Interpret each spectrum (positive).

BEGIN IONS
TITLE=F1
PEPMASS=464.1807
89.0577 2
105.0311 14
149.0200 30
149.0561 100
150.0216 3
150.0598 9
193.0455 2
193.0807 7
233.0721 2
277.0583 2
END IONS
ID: Tentative formulas, best first: C25H26N3O6+, score 0.10. RT = 307 s

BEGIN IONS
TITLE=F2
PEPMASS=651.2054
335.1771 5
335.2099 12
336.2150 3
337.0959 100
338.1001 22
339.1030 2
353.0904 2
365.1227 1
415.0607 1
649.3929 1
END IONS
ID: Tentative formulas, best first: C34H35O13+, score 0.13; C29H35N2O15+, score 0.11. RT = 314 s

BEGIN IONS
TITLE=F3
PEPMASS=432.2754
89.0589 100 C4H9O2+ (*CCOCCO)
133.0845 98 C6H13O3+ (*CCOCCOCCO)
167.1013 11
177.1094 37
207.0953 10
208.9976 10
231.0497 20
249.0623 26
265.1363 15
267.1549 11
END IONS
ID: [M+NH4]+ of C18H38O10, probably Nonaethylene glycol, OCCOCCOCCOCCOCCOCCOCCOCCOCCO. Likely class: Organooxygen compounds. Confidence 0.80. RT = 180 s.
Ranked candidates for C18H38O10 [M+NH4]+: 80% Nonaethylene glycol, OCCOCCOCCOCCOCCOCCOCCOCCOCCO; 20% something else

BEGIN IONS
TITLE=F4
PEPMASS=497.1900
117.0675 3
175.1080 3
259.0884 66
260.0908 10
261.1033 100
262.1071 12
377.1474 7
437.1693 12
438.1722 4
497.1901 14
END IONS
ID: Losses from the precursor: C2H4O2 to 437.1693. Tentative formulas, best first: C26H29N2O8+, score 0.10. RT = 287 s

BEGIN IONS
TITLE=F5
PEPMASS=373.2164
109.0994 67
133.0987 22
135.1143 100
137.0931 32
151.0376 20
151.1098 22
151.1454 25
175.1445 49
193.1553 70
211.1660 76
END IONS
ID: Losses from the precursor: C6H10O5 to 211.1660, C6H12O6 to 193.1553. RT = 214 s

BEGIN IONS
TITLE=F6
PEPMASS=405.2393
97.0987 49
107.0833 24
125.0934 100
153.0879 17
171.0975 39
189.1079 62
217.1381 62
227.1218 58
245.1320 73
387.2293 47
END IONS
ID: Losses from the precursor: H2O to 387.2293. RT = 281 s

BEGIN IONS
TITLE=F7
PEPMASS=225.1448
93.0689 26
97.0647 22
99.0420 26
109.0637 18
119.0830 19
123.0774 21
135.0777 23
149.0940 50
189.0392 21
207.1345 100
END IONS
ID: Losses from the precursor: H2O to 207.1345. Tentative formulas, best first: C8H21N2O5+, score 0.30. RT = 211 s

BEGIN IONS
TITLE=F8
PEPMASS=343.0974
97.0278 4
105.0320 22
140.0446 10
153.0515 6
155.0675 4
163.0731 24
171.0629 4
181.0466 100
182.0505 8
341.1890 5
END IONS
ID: Losses from the precursor: C6H10O5 to 181.0466. Tentative formulas, best first: C14H19N2O6S+, score 0.11. RT = 198 s

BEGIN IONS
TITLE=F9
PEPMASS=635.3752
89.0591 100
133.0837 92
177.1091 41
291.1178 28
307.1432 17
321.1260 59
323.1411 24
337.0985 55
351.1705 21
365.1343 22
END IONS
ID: By mass alone: 89.0591 C4H9O2+. RT = 208 s

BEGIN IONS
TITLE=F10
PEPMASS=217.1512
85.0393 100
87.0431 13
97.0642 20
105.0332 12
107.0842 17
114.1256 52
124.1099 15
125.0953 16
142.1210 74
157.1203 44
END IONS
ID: By mass alone: 87.0431 C4H7O2+. RT = 199 s

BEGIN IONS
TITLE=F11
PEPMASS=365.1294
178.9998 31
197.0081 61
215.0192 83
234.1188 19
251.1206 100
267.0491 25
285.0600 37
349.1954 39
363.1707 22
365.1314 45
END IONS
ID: Tentative formulas, best first: C16H21N4O4S+, score 0.10. RT = 230 s

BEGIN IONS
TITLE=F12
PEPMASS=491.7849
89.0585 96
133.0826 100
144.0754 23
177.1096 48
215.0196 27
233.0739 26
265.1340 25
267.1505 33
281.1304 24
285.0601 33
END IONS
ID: By mass alone: 144.0754 C5H10N3O2+, 89.0585 C4H9O2+. RT = 233 s

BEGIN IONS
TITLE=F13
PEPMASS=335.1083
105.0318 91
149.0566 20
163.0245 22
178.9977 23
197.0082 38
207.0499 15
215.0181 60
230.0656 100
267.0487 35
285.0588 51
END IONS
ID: Likely metal adduct ion. Confidence 0.52. RT = 223 s

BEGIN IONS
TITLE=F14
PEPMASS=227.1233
79.0546 21 C6H7+ (loss of C4H13NaO4)
91.0532 20
95.0833 31
105.0322 100
105.0679 22
107.0838 31
123.0792 21
135.1146 20
145.0981 24
149.0573 68
END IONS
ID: Best ion formula, uncertain: C10H20NaO4+. This spectrum alone may not be enough to confirm it. Confidence 0.59. RT = 250 s

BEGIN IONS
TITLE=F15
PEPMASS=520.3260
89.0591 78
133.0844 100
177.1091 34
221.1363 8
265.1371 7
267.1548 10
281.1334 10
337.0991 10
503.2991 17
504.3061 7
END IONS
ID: Losses from the precursor: NH3 to 503.2991. By mass alone: 89.0591 C4H9O2+. RT = 193 s

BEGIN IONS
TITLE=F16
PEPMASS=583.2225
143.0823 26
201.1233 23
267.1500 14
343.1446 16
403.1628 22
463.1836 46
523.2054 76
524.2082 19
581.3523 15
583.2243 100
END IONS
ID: Losses from the precursor: C2H4O2 to 523.2054, C6H12O6 to 403.1628. RT = 304 s

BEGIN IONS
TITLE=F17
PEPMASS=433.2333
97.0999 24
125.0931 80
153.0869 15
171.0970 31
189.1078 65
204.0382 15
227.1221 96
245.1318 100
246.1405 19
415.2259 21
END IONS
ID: Losses from the precursor: H2O to 415.2259. By mass alone: 97.0999 C7H13+. RT = 290 s

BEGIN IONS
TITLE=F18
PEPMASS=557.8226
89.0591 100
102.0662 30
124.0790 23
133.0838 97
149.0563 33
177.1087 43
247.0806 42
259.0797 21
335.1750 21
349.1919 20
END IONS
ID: By mass alone: 89.0591 C4H9O2+. RT = 241 s

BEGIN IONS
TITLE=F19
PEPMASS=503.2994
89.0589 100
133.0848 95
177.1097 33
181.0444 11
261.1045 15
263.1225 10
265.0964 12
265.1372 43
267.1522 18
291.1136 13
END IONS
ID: By mass alone: 89.0589 C4H9O2+. RT = 193 s

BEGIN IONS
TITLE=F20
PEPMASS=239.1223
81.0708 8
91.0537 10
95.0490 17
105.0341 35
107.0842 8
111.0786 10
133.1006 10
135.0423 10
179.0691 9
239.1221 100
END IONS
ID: By mass alone: 81.0708 C6H9+. Tentative formulas, best first: C12H19N2OS+, score 0.12. RT = 175 s

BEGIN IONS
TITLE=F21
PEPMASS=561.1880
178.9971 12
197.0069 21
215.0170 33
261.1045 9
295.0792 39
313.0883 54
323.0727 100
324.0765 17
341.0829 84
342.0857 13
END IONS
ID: Tentative formulas, best first: C30H29N2O9+, score 0.29; C27H33N2O9S+, score 0.10. RT = 276 s

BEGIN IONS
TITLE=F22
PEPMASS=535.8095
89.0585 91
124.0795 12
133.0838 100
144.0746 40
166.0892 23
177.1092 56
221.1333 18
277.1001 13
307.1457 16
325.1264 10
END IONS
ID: By mass alone: 89.0585 C4H9O2+. RT = 237 s

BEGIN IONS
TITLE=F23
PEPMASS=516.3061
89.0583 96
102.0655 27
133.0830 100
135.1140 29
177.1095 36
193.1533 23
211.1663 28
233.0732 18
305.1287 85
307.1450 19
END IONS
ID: Best ion formula, uncertain: C26H46NO7S+. This scan alone may not settle the call. RT = 237 s

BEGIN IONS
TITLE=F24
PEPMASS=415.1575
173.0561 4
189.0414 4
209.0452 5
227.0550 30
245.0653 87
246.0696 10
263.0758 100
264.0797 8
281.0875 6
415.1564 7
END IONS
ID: Tentative formulas, best first: C17H28NaO10+, score 0.09. RT = 211 s

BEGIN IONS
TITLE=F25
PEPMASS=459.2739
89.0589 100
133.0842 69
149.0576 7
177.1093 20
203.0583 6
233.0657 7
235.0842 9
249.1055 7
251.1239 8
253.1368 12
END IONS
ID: By mass alone: 89.0589 C4H9O2+. RT = 187 s

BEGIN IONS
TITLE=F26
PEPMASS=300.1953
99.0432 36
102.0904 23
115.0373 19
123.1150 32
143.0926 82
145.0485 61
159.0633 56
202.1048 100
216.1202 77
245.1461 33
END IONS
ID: Unknown. RT = 172 s

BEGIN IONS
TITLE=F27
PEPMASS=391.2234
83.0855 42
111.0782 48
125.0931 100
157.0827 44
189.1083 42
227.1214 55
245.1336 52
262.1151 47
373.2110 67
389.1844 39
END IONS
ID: Losses from the precursor: H2O to 373.2110. By mass alone: 83.0855 C6H11+. RT = 267 s

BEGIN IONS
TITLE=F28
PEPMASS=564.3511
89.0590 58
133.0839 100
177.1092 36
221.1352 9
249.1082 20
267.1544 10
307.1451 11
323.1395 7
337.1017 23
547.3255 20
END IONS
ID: Losses from the precursor: NH3 to 547.3255. By mass alone: 89.0590 C4H9O2+. RT = 199 s

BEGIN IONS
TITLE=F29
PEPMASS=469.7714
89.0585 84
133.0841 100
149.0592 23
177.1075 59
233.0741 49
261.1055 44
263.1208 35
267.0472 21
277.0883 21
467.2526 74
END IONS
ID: By mass alone: 89.0585 C4H9O2+. RT = 230 s

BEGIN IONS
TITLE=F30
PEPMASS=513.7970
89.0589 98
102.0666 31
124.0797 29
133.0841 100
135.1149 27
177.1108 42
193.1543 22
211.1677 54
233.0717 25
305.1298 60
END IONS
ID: By mass alone: 89.0589 C4H9O2+. RT = 236 s

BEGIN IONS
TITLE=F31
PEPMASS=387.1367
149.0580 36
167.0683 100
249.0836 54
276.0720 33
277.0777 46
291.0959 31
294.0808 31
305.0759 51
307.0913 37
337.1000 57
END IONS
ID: Tentative formulas, best first: C14H24N2NaO9+, score 0.12. RT = 250 s

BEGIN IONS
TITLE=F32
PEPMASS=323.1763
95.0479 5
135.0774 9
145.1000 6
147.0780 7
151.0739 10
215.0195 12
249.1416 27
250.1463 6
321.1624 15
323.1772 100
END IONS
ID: Best ion formula, uncertain: C20H23N2O2+. RT = 249 s

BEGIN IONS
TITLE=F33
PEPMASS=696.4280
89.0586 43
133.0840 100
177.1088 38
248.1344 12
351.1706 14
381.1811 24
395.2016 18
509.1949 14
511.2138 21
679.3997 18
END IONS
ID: Losses from the precursor: NH3 to 679.3997. By mass alone: 89.0586 C4H9O2+. RT = 214 s

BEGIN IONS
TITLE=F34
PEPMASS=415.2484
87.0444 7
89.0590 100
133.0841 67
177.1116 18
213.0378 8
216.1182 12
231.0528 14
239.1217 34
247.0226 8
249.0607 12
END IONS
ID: [M+H]+ of C18H38O10, probably Nonaethylene glycol, OCCOCCOCCOCCOCCOCCOCCOCCOCCO. Some main peaks are unassigned, so the spectrum may be mixed. RT = 179 s

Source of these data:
Sample origin: Homo sapiens
Instrument: maXis
Study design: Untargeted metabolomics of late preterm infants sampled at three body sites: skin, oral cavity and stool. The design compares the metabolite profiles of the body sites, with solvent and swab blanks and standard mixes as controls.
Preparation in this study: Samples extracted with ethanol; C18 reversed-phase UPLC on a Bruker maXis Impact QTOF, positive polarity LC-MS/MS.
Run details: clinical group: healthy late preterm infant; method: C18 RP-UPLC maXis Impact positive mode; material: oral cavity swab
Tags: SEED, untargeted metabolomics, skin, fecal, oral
